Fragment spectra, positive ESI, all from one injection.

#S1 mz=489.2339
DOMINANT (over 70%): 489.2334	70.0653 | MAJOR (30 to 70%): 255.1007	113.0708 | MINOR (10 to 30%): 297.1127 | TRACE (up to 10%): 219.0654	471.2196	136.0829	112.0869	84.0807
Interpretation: Ranked ion formulas (unconfirmed): C24H33N4O7+ (78% of fragment height). Small ions: 113.0708 C5H9N2O+, 112.0869 C5H10N3+, 84.0807 C5H10N+, 70.0653 C4H8N+. Often a marker: 70.0653 (proline immonium); isomers are possible. It comes off at 2.8 min.

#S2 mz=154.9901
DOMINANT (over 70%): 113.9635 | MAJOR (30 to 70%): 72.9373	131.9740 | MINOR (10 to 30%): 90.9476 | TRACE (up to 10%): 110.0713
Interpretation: Reads as inorganic or metal-containing ion. It comes off at 2.6 min.

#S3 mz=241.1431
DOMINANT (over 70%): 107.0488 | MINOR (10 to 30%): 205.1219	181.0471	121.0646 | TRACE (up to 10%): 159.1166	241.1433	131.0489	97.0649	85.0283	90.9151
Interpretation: Ion formula probably C13H21O4+. It comes off at 3.0 min.
Assigned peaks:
  m/z 85.0283 C4H5O2+
  m/z 97.0649 C6H9O+
  m/z 107.0488 C7H7O+
  m/z 121.0646 C8H9O+
  m/z 131.0489 C9H7O+
  m/z 159.1166 C12H15+
  m/z 205.1219 C13H17O2+
  m/z 241.1433 C13H21O4+ precursor

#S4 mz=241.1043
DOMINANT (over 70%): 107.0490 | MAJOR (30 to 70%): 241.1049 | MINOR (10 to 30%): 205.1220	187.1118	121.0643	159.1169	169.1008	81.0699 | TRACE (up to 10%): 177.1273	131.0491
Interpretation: Ion formula probably C10H18NaO5+. This ion alone may not settle the call. It comes off at 3.0 min.
Assigned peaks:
  m/z 81.0699 C6H9+
  m/z 107.0490 C7H7O+
  m/z 121.0643 C8H9O+
  m/z 131.0491 C9H7O+
  m/z 241.1049 C10H18NaO5+ precursor

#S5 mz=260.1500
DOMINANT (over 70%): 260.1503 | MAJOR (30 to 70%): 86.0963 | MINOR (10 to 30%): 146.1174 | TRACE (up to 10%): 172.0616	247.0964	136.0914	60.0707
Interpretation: Small ions: 146.1174 C7H16NO2+, 86.0963 C5H12N+. Often a marker: 86.0963 (leucine or isoleucine immonium); isomers are possible. It comes off at 3.1 min.

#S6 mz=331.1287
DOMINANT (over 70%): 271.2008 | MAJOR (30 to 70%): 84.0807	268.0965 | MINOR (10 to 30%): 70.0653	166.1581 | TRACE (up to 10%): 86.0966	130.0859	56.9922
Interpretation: Ion formula probably C17H19N2O5+. This ion alone may not settle the call. It comes off at 2.6 min.

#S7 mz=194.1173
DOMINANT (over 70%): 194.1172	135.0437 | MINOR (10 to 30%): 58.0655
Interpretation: [M]+ of C11H16NO2; a weak lead is (4-carboxyphenyl)methyl-trimethylazanium, C[N+](C)(C)Cc1ccc(C(=O)O)cc1 or something close to it. It comes off at 3.1 min.
Assigned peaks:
  m/z 58.0655 C3H8N+
  m/z 135.0437 C8H7O2+
  m/z 194.1172 C11H16NO2+ precursor
Candidates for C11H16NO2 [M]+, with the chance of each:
  50% (4-carboxyphenyl)methyl-trimethylazanium, C[N+](C)(C)Cc1ccc(C(=O)O)cc1
  6% (3-carboxyphenyl)methyl-trimethylazanium, C[N+](C)(C)Cc1cccc(C(=O)O)c1
  44% not listed

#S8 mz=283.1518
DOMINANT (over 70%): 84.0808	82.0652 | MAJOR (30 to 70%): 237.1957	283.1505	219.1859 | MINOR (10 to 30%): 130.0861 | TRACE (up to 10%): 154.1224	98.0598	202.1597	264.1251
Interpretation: Small ions: 154.1224 C9H16NO+, 130.0861 C6H12NO2+, 98.0598 C5H8NO+, 84.0808 C5H10N+, 82.0652 C5H8N+. Often a marker: 84.0808 (lysine or pipecolate immonium); isomers are possible. It comes off at 3.0 min.

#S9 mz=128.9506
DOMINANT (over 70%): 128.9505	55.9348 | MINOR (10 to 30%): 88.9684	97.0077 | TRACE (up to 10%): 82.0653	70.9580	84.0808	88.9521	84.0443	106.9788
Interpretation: Reads as inorganic or metal-containing ion. It comes off at 2.8 min.

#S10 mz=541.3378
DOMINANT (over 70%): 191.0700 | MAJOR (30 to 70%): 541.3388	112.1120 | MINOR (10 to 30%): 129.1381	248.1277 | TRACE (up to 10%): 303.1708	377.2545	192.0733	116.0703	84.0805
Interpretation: Likely formula C30H44N4O5 ([M+H]+, ion C30H45N4O5+). It comes off at 2.6 min.
Assigned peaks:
  m/z 84.0805 C5H10N+
  m/z 112.1120 C7H14N+
  m/z 116.0703 C5H10NO2+
  m/z 129.1381 C7H17N2+
  m/z 191.0700 C11H11O3+
  m/z 248.1277 C14H18NO3+
  m/z 303.1708 C17H23N2O3+
  m/z 377.2545 C20H33N4O3+
  m/z 541.3388 C30H45N4O5+ precursor

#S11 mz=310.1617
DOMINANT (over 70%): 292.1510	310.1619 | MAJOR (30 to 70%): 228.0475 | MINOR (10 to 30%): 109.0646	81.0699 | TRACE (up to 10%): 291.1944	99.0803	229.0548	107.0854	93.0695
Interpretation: Likely formula C14H25NO5 ([M+Na]+, ion C14H25NNaO5+). This ion alone may not settle the call. It comes off at 3.1 min.
Assigned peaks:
  m/z 81.0699 C6H9+
  m/z 93.0695 C7H9+
  m/z 99.0803 C6H11O+
  m/z 107.0854 C8H11+
  m/z 109.0646 C7H9O+
  m/z 292.1510 C14H23NNaO4+
  m/z 310.1619 C14H25NNaO5+ precursor

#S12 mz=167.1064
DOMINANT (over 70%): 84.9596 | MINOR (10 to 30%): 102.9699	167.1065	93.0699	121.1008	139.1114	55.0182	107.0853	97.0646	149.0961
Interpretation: The ion is C10H15O2+. Some main peaks are unassigned, so the spectrum may be mixed. It comes off at 3.1 min.

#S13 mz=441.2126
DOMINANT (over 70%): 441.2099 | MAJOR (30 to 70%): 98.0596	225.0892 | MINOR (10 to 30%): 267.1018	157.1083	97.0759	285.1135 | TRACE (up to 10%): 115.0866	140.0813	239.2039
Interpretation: Ranked ion formulas (unconfirmed): C23H29N4O5+ (89% of fragment height). Top candidate: [M+H]+ of C23H28N4O5. Under C23H29N4O5+: fragments: 267.1018 C17H15O3+, 157.1083 C6H13N4O+, 140.0813 C6H10N3O+, 115.0866 C5H11N2O+, 98.0596 C5H8NO+, 97.0759 C5H9N2+. It comes off at 3.1 min.

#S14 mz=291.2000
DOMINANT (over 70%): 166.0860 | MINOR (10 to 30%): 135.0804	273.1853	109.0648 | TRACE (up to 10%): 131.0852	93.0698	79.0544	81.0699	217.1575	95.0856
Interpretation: Small ions: 81.0699 C6H9+, 79.0544 C6H7+. It comes off at 3.0 min.

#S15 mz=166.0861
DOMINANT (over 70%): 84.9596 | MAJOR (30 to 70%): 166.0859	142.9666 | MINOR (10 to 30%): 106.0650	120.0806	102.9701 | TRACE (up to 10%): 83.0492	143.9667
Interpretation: The ion is C9H12NO2+. Some main peaks are unassigned, so the spectrum may be mixed. It comes off at 3.0 min.

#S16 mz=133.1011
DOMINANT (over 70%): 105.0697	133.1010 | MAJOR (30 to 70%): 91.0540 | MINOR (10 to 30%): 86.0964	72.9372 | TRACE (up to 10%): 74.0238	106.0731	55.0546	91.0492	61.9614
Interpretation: Neutral losses: C2H4 to 105.0697, C3H6 to 91.0540. Small ions: 105.0697 C8H9+, 91.0540 C7H7+, 55.0546 C4H7+. Often a marker: 91.0540 (benzyl or tropylium); isomers are possible. It comes off at 2.6 min.

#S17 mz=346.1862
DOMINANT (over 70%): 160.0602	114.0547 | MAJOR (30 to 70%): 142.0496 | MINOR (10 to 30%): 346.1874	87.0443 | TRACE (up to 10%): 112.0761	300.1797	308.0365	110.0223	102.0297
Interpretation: Small ions: 142.0496 C6H8NO3+, 114.0547 C5H8NO2+, 112.0761 C6H10NO+, 87.0443 C4H7O2+. It comes off at 2.6 min.

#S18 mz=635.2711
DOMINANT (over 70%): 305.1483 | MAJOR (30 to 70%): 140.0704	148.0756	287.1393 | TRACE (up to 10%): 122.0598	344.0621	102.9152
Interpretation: Ion formula probably C31H41N2O12+. The selected precursor is its M+2 isotope peak. It comes off at 3.1 min.

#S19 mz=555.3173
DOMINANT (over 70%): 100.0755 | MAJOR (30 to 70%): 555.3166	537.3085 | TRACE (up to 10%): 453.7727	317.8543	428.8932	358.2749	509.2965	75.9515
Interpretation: Ion formula probably C30H43N4O6+. This scan alone may not settle the call. It comes off at 2.5 min.
Assigned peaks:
  m/z 100.0755 C5H10NO+
  m/z 358.2749 C23H36NO2+
  m/z 537.3085 C30H41N4O5+
  m/z 555.3166 C30H43N4O6+ precursor

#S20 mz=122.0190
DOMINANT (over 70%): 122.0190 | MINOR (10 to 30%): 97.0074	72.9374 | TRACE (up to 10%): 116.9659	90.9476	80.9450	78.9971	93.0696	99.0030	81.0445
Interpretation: Reads as inorganic or metal-containing ion. This scan alone may not settle the call. It comes off at 2.4 min.

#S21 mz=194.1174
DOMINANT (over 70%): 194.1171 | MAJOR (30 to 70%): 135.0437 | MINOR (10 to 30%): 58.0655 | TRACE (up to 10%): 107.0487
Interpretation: Likely formula C11H16NO2 ([M]+, ion C11H16NO2+). It comes off at 2.6 min.
Assigned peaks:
  m/z 58.0655 C3H8N+
  m/z 135.0437 C8H7O2+
  m/z 194.1171 C11H16NO2+ precursor
Candidates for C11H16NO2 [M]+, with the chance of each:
  50% (4-carboxyphenyl)methyl-trimethylazanium, C[N+](C)(C)Cc1ccc(C(=O)O)cc1
  6% (3-carboxyphenyl)methyl-trimethylazanium, C[N+](C)(C)Cc1cccc(C(=O)O)c1
  44% not listed

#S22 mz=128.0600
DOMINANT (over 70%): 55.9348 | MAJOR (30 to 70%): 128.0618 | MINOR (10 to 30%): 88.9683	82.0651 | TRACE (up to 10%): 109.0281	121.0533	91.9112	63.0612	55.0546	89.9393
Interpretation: Small ions: 82.0651 C5H8N+, 55.0546 C4H7+. It comes off at 2.7 min.

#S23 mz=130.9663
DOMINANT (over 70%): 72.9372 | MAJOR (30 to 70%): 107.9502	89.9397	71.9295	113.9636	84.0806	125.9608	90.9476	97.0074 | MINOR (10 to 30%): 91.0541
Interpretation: Reads as iron adduct ion (FeC2H5NO2+). It comes off at 2.8 min.

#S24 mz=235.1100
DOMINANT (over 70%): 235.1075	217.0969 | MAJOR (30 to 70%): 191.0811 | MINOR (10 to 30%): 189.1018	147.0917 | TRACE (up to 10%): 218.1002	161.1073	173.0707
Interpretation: Likely formula C12H14N2O3 ([M+H]+, ion C12H15N2O3+). It comes off at 2.9 min.
Assigned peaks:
  m/z 147.0917 C9H11N2+
  m/z 161.1073 C10H13N2+
  m/z 173.0707 C10H9N2O+
  m/z 189.1018 C11H13N2O+
  m/z 191.0811 C10H11N2O2+
  m/z 217.0969 C12H13N2O2+
  m/z 235.1075 C12H15N2O3+ precursor

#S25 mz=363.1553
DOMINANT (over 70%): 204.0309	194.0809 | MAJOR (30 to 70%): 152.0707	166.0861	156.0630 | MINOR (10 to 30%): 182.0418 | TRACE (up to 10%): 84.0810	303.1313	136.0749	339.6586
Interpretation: Ion formula probably C18H23N2O6+. It comes off at 2.9 min.
Assigned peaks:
  m/z 84.0810 C5H10N+
  m/z 136.0749 C8H10NO+
  m/z 152.0707 C8H10NO2+
  m/z 166.0861 C9H12NO2+
  m/z 194.0809 C10H12NO3+

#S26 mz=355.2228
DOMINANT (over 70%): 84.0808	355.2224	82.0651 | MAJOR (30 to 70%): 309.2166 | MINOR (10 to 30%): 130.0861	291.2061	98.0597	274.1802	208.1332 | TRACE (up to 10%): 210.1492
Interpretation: Ion formula probably C18H31N2O5+. This scan alone may not settle the call. It comes off at 2.6 min.
Assigned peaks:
  m/z 82.0651 C5H8N+
  m/z 84.0808 C5H10N+
  m/z 98.0597 C5H8NO+
  m/z 130.0861 C6H12NO2+
  m/z 208.1332 C12H18NO2+
  m/z 210.1492 C12H20NO2+
  m/z 274.1802 C17H24NO2+
  m/z 291.2061 C17H27N2O2+
  m/z 309.2166 C17H29N2O3+
  m/z 355.2224 C18H31N2O5+ precursor

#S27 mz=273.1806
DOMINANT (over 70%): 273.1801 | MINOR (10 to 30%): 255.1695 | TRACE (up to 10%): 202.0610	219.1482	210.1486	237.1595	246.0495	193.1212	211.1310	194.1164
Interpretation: Likely formula C13H24N2O4 ([M+H]+, ion C13H25N2O4+). It comes off at 2.4 min.
Assigned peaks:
  m/z 193.1212 C12H17O2+
  m/z 194.1164 C11H16NO2+
  m/z 210.1486 C12H20NO2+
  m/z 219.1482 C13H19N2O+
  m/z 237.1595 C13H21N2O2+
  m/z 255.1695 C13H23N2O3+
  m/z 273.1801 C13H25N2O4+ precursor

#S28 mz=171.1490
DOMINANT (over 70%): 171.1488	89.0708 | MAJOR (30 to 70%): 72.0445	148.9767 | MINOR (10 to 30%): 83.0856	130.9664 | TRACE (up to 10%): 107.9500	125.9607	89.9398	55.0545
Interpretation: Likely formula C9H18N2O ([M+H]+, ion C9H19N2O+). It comes off at 2.6 min.
Assigned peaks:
  m/z 55.0545 C4H7+
  m/z 72.0445 C3H6NO+
  m/z 83.0856 C6H11+
  m/z 89.0708 C3H9N2O+
  m/z 171.1488 C9H19N2O+ precursor
Candidates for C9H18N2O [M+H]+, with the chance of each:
  25% 3-Cyclohexyl-1,1-dimethylurea, CN(C)C(=O)NC1CCCCC1
  75% not listed

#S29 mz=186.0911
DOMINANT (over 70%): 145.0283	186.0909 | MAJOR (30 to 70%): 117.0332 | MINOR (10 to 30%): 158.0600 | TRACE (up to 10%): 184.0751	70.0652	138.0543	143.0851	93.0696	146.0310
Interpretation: The ion is C12H12NO+. This scan alone may not settle the call. It comes off at 2.9 min.

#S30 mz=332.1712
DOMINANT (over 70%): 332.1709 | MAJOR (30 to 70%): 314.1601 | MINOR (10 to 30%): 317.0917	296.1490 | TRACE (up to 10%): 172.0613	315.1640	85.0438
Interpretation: Ranked ion formulas (unconfirmed): C15H26NO7+ (51% of fragment height). Neutral losses: H2O to 314.1601. It comes off at 2.9 min.

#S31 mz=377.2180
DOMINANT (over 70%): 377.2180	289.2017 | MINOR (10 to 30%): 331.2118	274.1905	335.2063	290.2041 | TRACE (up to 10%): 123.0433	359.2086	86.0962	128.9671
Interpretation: Ranked ion formulas (unconfirmed): C19H29N4O4+ (75% of fragment height). Top candidate: [M+H]+ of C19H28N4O4. Under C19H29N4O4+: fragment formulas: 359.2086 C19H27N4O3+, 335.2063 C17H27N4O3+, 331.2118 C18H27N4O2+, 289.2017 C16H25N4O+, 274.1905 C16H24N3O+, 123.0433 C7H7O2+. Neutral losses: CH2O2 to 331.2118. It comes off at 2.9 min.

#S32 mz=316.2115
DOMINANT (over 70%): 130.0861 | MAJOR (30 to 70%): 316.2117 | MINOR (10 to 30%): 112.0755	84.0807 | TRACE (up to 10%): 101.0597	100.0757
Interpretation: Likely formula C16H29NO5 ([M+H]+, ion C16H30NO5+). It comes off at 2.8 min.
Assigned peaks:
  m/z 84.0807 C5H10N+
  m/z 100.0757 C5H10NO+
  m/z 101.0597 C5H9O2+
  m/z 112.0755 C6H10NO+
  m/z 130.0861 C6H12NO2+
  m/z 316.2117 C16H30NO5+ precursor

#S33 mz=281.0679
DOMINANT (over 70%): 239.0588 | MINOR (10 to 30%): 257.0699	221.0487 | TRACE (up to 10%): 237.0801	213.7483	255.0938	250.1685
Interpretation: Ranked ion formulas (unconfirmed): C9H20ClNaO4P+ (65% of fragment height). Top candidate: [M+Na]+ of C9H20ClO4P. Under C9H20ClNaO4P+: fragment formulas: 257.0699 C9H19ClO4P+, 239.0588 C9H17ClO3P+. It comes off at 2.7 min.

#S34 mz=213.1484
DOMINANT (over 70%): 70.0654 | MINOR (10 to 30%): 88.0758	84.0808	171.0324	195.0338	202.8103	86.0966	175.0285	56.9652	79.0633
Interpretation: Unassigned. It comes off at 2.7 min.

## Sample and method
Source: Mus musculus
Acquired on: Q Exactive
Preparation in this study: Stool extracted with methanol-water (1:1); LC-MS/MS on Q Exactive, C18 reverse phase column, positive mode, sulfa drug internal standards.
This injection: strain: C57BL/6N; latitude and longitude as deposited: 42.06 N, 87.67 W; time: necropsy; treatment: MV; method: C18 reverse phase, positive mode, Q Exactive; sleep: ad libitum; extract: methanol-water (1:1); material: stool
Data set: ONR Primary - Stool
Tags: sleep, GNPS, ONR, Stool, Metabolomics
